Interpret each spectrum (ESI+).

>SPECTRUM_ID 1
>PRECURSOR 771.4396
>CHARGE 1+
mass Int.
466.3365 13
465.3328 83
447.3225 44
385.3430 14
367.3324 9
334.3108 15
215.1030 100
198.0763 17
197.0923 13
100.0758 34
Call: Low-mass fragments fit 100.0758 C5H10NO+. Observed at 431 s.

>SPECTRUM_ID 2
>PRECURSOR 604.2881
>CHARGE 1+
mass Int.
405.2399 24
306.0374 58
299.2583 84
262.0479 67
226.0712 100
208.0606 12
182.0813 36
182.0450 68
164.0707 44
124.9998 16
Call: Ranked ion formulas (unconfirmed): C33H43NNaO8+, score 0.39. Observed at 432 s.

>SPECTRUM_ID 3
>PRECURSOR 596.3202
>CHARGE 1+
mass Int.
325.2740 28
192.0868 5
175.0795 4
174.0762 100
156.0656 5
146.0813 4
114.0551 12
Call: Low-mass fragments fit 174.0762 C7H12NO4+, 156.0656 C7H10NO3+, 114.0551 C5H8NO2+. Observed at 436 s.

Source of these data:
Organism: Chryseobacterium sp. YR485
Instrument: Q Exactive
Strain: Chryseobacterium sp. YR485
Extract: methanol-water (1:1)
Method: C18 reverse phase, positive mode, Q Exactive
Medium: R2A
Material: culture supernatant
Title: Populus trees 153 microbial isolates
Tags: Populus tree, Plant-microbiome
